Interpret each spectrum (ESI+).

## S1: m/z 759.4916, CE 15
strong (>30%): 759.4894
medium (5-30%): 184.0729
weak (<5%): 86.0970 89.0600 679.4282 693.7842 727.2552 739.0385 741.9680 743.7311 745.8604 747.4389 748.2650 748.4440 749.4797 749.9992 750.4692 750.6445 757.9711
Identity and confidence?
Unknown. The spectrum may be mixed. Elutes at 570 s.

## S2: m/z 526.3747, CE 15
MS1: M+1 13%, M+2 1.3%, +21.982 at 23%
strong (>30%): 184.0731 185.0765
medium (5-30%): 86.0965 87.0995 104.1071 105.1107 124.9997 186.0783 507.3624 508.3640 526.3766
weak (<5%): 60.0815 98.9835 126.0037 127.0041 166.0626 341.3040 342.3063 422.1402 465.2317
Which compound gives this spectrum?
Tentative composition C26H55NO7P+. What was isolated is the M+2 isotope of that ion. Elutes at 573 s.

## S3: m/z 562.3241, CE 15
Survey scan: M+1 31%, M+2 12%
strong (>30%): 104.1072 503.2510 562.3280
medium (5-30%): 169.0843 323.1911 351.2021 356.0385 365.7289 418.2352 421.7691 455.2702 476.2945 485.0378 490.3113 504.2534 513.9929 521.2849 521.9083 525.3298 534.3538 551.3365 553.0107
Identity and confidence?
Tentative composition C26H54KNO7P+. This scan alone may not settle the call. Elutes at 574 s.

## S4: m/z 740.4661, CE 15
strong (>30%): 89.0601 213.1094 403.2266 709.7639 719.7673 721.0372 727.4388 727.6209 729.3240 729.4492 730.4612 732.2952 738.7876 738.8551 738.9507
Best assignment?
Likely multiply charged ion. This ion alone may not settle the call. The spectrum may be mixed. Elutes at 581 s.

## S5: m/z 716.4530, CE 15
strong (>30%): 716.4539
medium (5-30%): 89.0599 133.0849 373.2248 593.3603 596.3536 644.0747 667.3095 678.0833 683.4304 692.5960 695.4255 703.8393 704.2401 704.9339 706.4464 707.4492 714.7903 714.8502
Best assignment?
Likely multiply charged ion. This ion alone may not settle the call. The spectrum may be mixed. Elutes at 582 s.

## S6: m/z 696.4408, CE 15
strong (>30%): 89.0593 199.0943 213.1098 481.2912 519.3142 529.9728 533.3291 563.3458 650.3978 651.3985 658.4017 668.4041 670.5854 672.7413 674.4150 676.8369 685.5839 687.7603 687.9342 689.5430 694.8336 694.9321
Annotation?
Likely multiply charged ion. This ion alone may not settle the call. The spectrum may be mixed. Elutes at 595 s.

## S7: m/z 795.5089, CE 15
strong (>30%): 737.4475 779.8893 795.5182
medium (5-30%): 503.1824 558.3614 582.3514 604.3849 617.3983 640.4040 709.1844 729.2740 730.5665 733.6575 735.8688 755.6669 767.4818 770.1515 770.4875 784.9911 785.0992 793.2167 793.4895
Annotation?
Tentative composition C42H77NaO10P+. This ion alone may not settle the call. The spectrum may be mixed. Elutes at 653 s.

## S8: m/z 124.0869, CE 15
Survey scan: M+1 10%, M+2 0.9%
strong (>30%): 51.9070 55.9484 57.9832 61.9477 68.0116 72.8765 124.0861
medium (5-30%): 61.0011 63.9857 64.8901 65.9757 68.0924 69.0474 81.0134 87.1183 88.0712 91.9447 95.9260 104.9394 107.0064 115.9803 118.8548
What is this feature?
Tentative composition C6H10N3+. This scan alone may not settle the call. Some main peaks are unassigned, so the spectrum may be mixed. Elutes at 792 s.

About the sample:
Instrument: Waters SYNAPT G2-S
